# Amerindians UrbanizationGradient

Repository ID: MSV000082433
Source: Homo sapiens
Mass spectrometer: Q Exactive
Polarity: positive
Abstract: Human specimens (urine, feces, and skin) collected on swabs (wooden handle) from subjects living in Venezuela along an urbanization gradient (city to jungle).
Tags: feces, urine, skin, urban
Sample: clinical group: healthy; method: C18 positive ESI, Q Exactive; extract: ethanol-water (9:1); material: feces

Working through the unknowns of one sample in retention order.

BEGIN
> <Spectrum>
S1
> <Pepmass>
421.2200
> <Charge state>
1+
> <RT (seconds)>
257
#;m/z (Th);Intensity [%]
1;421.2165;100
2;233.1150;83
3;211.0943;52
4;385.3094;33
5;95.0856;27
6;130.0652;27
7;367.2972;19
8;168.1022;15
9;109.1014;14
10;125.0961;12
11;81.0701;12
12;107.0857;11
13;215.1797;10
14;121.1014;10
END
Low-mass fragments fit 130.0652 C9H8N+, 109.1014 C8H13+, 107.0857 C8H11+, 95.0856 C7H11+, 81.0701 C6H9+.

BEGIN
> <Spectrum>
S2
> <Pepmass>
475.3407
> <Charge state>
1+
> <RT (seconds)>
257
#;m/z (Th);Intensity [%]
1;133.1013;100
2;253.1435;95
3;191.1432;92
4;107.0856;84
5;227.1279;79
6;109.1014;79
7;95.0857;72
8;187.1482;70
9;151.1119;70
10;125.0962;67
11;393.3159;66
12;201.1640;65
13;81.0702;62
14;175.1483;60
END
Tentative composition C29H47O5+. Confidence 0.53.
Annotated peaks: 393.3159 C28H41O+ loss of CH6O4 | 253.1435 C14H21O4+ | 227.1279 C12H19O4+ | 201.1640 C15H21+ | 191.1432 C13H19O+ | 187.1482 C14H19+ | 175.1483 C13H19+ | 151.1119 C10H15O+ | 109.1014 C8H13+ | 107.0856 C8H11+ | 95.0857 C7H11+ | 81.0702 C6H9+

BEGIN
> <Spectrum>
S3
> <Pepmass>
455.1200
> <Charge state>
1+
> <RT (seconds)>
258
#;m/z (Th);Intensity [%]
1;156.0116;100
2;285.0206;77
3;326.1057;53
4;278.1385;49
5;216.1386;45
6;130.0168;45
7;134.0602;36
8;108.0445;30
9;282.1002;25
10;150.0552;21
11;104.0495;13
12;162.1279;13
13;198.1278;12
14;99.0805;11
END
Low-mass fragments fit 162.1279 C11H16N+, 104.0495 C7H6N+.

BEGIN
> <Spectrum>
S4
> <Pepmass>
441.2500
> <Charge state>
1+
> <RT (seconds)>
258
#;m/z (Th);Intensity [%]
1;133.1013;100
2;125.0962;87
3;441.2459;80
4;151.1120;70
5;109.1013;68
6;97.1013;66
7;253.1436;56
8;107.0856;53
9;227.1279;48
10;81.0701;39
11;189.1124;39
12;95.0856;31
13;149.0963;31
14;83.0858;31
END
Tentative composition C23H37O8+. Confidence 0.56.
Annotated peaks: 441.2459 C23H37O8+ (precursor) | 253.1436 C14H21O4+ | 227.1279 C12H19O4+ | 189.1124 C9H17O4+ | 151.1120 C10H15O+ | 149.0963 C10H13O+ | 109.1013 C8H13+ | 107.0856 C8H11+ | 97.1013 C7H13+ | 95.0856 C7H11+ | 83.0858 C6H11+ | 81.0701 C6H9+

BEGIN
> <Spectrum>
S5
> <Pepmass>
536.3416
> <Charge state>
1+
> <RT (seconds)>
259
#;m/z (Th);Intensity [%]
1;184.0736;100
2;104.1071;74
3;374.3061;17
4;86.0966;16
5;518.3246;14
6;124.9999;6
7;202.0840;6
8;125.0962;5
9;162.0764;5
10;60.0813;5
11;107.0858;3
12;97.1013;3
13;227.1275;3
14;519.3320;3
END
Low-mass fragments fit 104.1071 C5H14NO+, 86.0966 C5H12N+.

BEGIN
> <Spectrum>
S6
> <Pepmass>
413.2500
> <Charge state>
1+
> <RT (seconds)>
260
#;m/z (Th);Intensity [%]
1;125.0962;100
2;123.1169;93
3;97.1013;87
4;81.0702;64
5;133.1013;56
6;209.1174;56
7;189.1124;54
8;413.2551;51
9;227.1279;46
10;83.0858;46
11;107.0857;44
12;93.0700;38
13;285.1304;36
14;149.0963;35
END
Low-mass fragments fit 123.1169 C9H15+, 107.0857 C8H11+, 97.1013 C7H13+, 93.0700 C7H9+, 83.0858 C6H11+, 81.0702 C6H9+.

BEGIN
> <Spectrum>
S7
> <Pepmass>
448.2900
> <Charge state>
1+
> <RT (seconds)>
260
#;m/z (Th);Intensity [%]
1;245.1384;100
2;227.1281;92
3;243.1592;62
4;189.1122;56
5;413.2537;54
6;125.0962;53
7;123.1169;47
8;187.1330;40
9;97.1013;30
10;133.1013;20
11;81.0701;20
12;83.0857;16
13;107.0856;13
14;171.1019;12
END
Tentative composition C22H42NO8+.
Annotated peaks: 413.2537 C22H37O7+ loss of H2O + NH3 | 245.1384 C12H21O5+ | 243.1592 C13H23O4+ | 227.1281 C12H19O4+ | 189.1122 C9H17O4+ | 187.1330 C10H19O3+ | 171.1019 C9H15O3+ | 123.1169 C9H15+ | 107.0856 C8H11+ | 97.1013 C7H13+ | 83.0857 C6H11+ | 81.0701 C6H9+

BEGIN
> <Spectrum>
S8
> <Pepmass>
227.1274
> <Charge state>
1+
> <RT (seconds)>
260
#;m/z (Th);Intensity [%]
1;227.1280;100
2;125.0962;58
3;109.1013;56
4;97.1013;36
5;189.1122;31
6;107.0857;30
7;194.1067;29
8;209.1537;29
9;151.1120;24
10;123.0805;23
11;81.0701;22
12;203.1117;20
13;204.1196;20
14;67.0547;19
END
C12H19O4+; most likely C12H18O4 as [M+H]+. No structure assigned. Confidence 0.73.
Annotated peaks: 227.1280 C12H19O4+ (precursor) | 189.1122 C9H17O4+ loss of C3H2 | 151.1120 C10H15O+ loss of C2H4O3 | 109.1013 C8H13+ | 107.0857 C8H11+ | 97.1013 C7H13+ | 81.0701 C6H9+ | 67.0547 C5H7+

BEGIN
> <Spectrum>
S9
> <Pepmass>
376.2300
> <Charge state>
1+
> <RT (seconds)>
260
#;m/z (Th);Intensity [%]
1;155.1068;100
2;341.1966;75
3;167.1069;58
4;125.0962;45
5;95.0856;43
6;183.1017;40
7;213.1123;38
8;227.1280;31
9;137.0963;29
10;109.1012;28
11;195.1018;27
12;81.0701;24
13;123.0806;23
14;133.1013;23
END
Low-mass fragments fit 109.1012 C8H13+, 95.0856 C7H11+, 81.0701 C6H9+.

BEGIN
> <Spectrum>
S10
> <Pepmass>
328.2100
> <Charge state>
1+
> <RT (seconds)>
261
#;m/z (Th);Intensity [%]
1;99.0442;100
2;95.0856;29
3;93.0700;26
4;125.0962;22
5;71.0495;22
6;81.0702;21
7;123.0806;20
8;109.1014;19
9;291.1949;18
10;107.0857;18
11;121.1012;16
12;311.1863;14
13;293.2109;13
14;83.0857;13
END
Tentative composition C17H30NO5+. A better scan would help confirm this. Confidence 0.70.
Annotated peaks: 311.1863 C17H27O5+ loss of NH3 | 109.1014 C8H13+ | 107.0857 C8H11+ | 99.0442 C5H7O2+ | 95.0856 C7H11+ | 93.0700 C7H9+ | 83.0857 C6H11+ | 81.0702 C6H9+ | 71.0495 C4H7O+

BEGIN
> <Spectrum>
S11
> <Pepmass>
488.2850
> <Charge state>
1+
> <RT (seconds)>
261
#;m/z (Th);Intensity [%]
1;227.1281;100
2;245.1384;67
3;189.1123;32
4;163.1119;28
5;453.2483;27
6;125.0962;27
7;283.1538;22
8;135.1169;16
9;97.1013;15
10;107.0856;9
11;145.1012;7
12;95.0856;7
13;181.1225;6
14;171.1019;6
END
C24H42NO9+; most likely C24H38O9 as [M+NH4]+. No structure assigned. Another ion of the same compound would help confirm this. Confidence 0.74.
Annotated peaks: 453.2483 C24H37O8+ loss of H2O + NH3 | 283.1538 C15H23O5+ | 245.1384 C12H21O5+ | 227.1281 C12H19O4+ | 189.1123 C9H17O4+ | 181.1225 C11H17O2+ | 171.1019 C9H15O3+ | 163.1119 C11H15O+ | 145.1012 C11H13+ | 135.1169 C10H15+ | 107.0856 C8H11+ | 97.1013 C7H13+ | 95.0856 C7H11+

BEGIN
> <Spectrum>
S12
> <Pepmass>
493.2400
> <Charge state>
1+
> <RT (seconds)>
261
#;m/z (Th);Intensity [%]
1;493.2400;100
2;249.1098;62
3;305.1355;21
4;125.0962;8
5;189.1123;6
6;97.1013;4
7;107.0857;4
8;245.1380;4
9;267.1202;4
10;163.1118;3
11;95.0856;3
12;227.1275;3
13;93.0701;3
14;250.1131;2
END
C24H38NaO9+; most likely C24H38O9 as [M+Na]+. No structure assigned. Confidence 0.85.
Annotated peaks: 493.2400 C24H38NaO9+ (precursor) | 305.1355 C15H22NaO5+ | 267.1202 C12H20NaO5+ | 249.1098 C12H18NaO4+ | 245.1380 C12H21O5+ | 227.1275 C12H19O4+ | 189.1123 C9H17O4+ | 163.1118 C11H15O+ | 107.0857 C8H11+ | 97.1013 C7H13+ | 95.0856 C7H11+ | 93.0701 C7H9+

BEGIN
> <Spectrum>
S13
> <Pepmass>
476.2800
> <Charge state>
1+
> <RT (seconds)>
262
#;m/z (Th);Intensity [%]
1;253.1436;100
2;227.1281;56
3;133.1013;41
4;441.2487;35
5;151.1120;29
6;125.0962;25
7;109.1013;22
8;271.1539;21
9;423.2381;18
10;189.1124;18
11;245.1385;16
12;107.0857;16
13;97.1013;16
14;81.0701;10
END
Low-mass fragments fit 109.1013 C8H13+, 107.0857 C8H11+, 97.1013 C7H13+, 81.0701 C6H9+.

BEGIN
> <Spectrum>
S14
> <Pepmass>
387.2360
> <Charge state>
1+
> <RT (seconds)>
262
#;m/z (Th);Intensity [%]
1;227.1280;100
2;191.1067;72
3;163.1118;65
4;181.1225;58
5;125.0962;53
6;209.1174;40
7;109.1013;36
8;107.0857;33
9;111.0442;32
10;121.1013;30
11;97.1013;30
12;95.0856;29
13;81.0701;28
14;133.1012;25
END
Low-mass fragments fit 109.1013 C8H13+, 107.0857 C8H11+, 97.1013 C7H13+, 95.0856 C7H11+, 81.0701 C6H9+. Candidate ion formulas, none certain: C20H35O7+ 0.29. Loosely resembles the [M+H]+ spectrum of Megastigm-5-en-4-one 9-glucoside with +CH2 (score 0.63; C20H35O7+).

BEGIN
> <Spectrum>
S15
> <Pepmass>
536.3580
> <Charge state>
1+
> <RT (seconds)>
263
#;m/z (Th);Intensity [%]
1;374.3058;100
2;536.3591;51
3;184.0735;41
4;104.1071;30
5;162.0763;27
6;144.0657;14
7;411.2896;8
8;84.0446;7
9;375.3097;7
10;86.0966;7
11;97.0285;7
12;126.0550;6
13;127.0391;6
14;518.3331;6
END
Neutral losses: C6H10O5 to 374.3058. Candidate ion formulas, none certain: C30H50NO7+ 0.78. Under C30H50NO7+: assigned ions: 411.2896 C27H39O3+, 374.3058 C24H40NO2+, 162.0763 C6H12NO4+, 127.0391 C6H7O3+, 97.0285 C5H5O2+.

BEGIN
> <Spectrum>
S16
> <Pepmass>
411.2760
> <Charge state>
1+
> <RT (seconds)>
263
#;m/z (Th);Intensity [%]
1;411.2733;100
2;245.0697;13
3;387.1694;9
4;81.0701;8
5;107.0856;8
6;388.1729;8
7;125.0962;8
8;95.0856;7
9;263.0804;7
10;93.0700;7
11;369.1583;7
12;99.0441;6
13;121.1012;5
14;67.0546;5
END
Composition C23H39O6+; not identified further. A better scan would help confirm this. Confidence 0.90.
Annotated peaks: 411.2733 C23H39O6+ (precursor) | 107.0856 C8H11+ | 99.0441 C5H7O2+ | 95.0856 C7H11+ | 93.0700 C7H9+ | 81.0701 C6H9+ | 67.0546 C5H7+

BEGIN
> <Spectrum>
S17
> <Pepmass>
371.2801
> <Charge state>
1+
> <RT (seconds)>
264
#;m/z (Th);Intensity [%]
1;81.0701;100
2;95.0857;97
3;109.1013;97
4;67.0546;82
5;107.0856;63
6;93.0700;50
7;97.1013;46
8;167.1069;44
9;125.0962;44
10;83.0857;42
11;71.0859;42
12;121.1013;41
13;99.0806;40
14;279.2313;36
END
C21H39O5+; most likely C21H38O5 as [M+H]+. No structure assigned. Confidence 0.71.
Annotated peaks: 279.2313 C18H31O2+ loss of C3H8O3 | 167.1069 C10H15O2+ | 109.1013 C8H13+ | 107.0856 C8H11+ | 99.0806 C6H11O+ | 97.1013 C7H13+ | 95.0857 C7H11+ | 93.0700 C7H9+ | 83.0857 C6H11+ | 81.0701 C6H9+ | 71.0859 C5H11+ | 67.0546 C5H7+

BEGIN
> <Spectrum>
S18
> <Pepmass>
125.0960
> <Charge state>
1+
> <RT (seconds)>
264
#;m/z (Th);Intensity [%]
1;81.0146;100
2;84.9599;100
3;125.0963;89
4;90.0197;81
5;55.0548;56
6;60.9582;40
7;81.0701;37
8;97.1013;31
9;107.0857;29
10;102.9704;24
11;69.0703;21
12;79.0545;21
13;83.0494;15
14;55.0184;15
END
Composition C8H13O+; not identified further. Some main peaks are unassigned, so the spectrum may be mixed.

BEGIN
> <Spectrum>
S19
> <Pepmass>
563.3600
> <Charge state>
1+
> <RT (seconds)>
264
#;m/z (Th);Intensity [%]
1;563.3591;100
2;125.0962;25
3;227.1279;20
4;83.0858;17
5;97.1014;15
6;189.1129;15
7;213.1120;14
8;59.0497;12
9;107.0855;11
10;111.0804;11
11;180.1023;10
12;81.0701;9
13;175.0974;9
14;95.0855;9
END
Low-mass fragments fit 107.0855 C8H11+, 97.1014 C7H13+, 95.0855 C7H11+, 83.0858 C6H11+, 81.0701 C6H9+, 59.0497 C3H7O+. Candidate ion formulas, none certain: C32H51O8+ 0.20.

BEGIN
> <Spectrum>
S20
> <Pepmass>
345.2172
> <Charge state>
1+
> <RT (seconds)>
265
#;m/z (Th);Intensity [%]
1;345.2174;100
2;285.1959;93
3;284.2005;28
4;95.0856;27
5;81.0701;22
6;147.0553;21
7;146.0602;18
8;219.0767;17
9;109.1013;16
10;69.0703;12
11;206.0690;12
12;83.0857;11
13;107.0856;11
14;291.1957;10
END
C20H29N2O3+; most likely C20H28N2O3 as [M+H]+. No structure assigned. A better scan would help confirm this. Confidence 0.80.
Annotated peaks: 345.2174 C20H29N2O3+ (precursor) | 291.1957 C18H27O3+ loss of C2H2N2 | 285.1959 C18H25N2O+ loss of C2H4O2 | 284.2005 C19H26NO+ loss of CH3NO2 | 219.0767 C11H11N2O3+ | 206.0690 C10H10N2O3+• | 147.0553 C8H7N2O+ | 146.0602 C9H8NO+ | 109.1013 C8H13+ | 107.0856 C8H11+ | 95.0856 C7H11+ | 83.0857 C6H11+ | 81.0701 C6H9+ | 69.0703 C5H9+

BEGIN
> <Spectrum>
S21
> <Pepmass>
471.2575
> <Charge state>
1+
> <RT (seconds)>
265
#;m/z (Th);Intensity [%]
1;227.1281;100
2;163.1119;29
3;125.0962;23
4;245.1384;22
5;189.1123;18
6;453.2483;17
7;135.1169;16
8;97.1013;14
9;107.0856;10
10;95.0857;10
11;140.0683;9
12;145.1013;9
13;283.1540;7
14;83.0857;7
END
C24H39O9+; most likely C24H38O9 as [M+H]+. No structure assigned. Confidence 0.83.
Annotated peaks: 453.2483 C24H37O8+ loss of H2O | 283.1540 C15H23O5+ | 245.1384 C12H21O5+ | 227.1281 C12H19O4+ | 189.1123 C9H17O4+ | 163.1119 C11H15O+ | 145.1013 C11H13+ | 135.1169 C10H15+ | 107.0856 C8H11+ | 97.1013 C7H13+ | 95.0857 C7H11+ | 83.0857 C6H11+

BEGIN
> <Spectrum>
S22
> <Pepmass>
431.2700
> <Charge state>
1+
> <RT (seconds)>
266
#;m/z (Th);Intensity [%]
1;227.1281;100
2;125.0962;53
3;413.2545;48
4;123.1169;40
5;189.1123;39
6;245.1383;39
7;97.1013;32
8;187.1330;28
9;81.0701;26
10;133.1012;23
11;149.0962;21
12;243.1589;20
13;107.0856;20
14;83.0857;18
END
Low-mass fragments fit 123.1169 C9H15+, 107.0856 C8H11+, 97.1013 C7H13+, 83.0857 C6H11+, 81.0701 C6H9+.

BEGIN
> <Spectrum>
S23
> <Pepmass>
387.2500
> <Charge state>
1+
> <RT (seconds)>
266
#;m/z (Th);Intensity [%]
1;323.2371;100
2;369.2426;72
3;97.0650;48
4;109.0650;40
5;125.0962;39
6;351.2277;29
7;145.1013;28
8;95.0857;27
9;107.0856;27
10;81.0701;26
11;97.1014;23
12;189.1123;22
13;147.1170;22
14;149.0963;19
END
C24H35O4+; most likely C24H34O4 as [M+H]+. No structure assigned. Likely class: Steroids and steroid derivatives. Confidence 0.87.
Chance of each structure for C24H34O4 [M+H]+: 3,12-Dioxochol-4-en-24-oic Acid, CC(CCC(=O)O)C1CCC2C3CCC4=CC(=O)CCC4(C)C3CC(=O)C12C (41%) | not listed (59%)
Annotated peaks: 369.2426 C24H33O3+ loss of H2O | 323.2371 C23H31O+ loss of CH2O2 + H2O | 189.1123 C9H17O4+ | 149.0963 C10H13O+ | 147.1170 C11H15+ | 145.1013 C11H13+ | 109.0650 C7H9O+ | 107.0856 C8H11+ | 97.1014 C7H13+ | 97.0650 C6H9O+ | 95.0857 C7H11+ | 81.0701 C6H9+

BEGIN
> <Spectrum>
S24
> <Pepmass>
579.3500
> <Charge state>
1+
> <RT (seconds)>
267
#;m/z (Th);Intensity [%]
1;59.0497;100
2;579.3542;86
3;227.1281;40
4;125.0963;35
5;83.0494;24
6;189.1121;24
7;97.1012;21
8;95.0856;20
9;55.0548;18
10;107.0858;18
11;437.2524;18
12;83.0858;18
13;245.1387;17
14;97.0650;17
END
Low-mass fragments fit 107.0858 C8H11+, 97.1012 C7H13+, 95.0856 C7H11+, 83.0858 C6H11+, 59.0497 C3H7O+, 55.0548 C4H7+. Candidate ion formulas, none certain: C30H52NaO9+ 0.15; C32H51O9+ 0.08.

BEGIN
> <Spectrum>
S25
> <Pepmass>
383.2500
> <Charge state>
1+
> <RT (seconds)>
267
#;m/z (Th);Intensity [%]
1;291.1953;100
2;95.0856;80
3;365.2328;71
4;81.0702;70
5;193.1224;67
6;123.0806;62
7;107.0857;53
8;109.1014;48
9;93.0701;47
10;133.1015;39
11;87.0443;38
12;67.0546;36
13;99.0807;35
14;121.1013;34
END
Low-mass fragments fit 109.1014 C8H13+, 107.0857 C8H11+, 95.0856 C7H11+, 93.0701 C7H9+, 87.0443 C4H7O2+, 81.0702 C6H9+, 67.0546 C5H7+.

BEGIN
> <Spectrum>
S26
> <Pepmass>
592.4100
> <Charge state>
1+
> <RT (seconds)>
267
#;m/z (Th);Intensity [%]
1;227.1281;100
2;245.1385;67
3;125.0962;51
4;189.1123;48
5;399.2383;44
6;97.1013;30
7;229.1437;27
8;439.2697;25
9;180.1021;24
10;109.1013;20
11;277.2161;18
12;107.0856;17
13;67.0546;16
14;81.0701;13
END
Low-mass fragments fit 109.1013 C8H13+, 107.0856 C8H11+, 97.1013 C7H13+, 81.0701 C6H9+, 67.0546 C5H7+.

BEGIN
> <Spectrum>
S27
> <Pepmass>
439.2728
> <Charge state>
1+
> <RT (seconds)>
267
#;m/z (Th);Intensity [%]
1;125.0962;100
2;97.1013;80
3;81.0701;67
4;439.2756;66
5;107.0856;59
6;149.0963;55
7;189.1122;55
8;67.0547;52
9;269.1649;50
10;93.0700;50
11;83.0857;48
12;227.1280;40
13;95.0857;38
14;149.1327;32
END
Low-mass fragments fit 149.1327 C11H17+, 107.0856 C8H11+, 97.1013 C7H13+, 95.0857 C7H11+, 93.0700 C7H9+, 83.0857 C6H11+, 81.0701 C6H9+, 67.0547 C5H7+. Candidate ion formulas, none certain: C21H43O7S+ 0.21.

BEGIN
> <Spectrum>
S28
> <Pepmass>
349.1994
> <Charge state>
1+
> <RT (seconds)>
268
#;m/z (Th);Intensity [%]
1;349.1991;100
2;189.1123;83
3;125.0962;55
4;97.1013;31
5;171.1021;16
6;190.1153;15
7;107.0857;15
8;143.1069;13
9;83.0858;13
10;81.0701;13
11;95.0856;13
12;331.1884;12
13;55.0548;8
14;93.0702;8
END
C18H30NaO5+; most likely C18H30O5 as [M+Na]+. No structure assigned. Confidence 0.75.
Annotated peaks: 349.1991 C18H30NaO5+ (precursor) | 331.1884 C18H28NaO4+ loss of H2O | 189.1123 C9H17O4+ | 171.1021 C9H15O3+ | 143.1069 C8H15O2+ | 107.0857 C8H11+ | 97.1013 C7H13+ | 95.0856 C7H11+ | 93.0702 C7H9+ | 83.0858 C6H11+ | 81.0701 C6H9+ | 55.0548 C4H7+

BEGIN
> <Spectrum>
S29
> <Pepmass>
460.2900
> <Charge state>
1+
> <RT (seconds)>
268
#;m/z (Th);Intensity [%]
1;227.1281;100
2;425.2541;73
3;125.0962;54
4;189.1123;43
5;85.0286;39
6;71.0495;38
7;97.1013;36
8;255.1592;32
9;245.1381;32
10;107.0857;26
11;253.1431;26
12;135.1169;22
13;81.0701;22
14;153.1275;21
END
C23H42NO8+; most likely C23H38O8 as [M+NH4]+. No structure assigned. Confidence 0.76.
Annotated peaks: 425.2541 C23H37O7+ loss of H2O + NH3 | 255.1592 C14H23O4+ | 253.1431 C14H21O4+ | 245.1381 C12H21O5+ | 227.1281 C12H19O4+ | 189.1123 C9H17O4+ | 153.1275 C10H17O+ | 135.1169 C10H15+ | 107.0857 C8H11+ | 97.1013 C7H13+ | 85.0286 C4H5O2+ | 81.0701 C6H9+ | 71.0495 C4H7O+
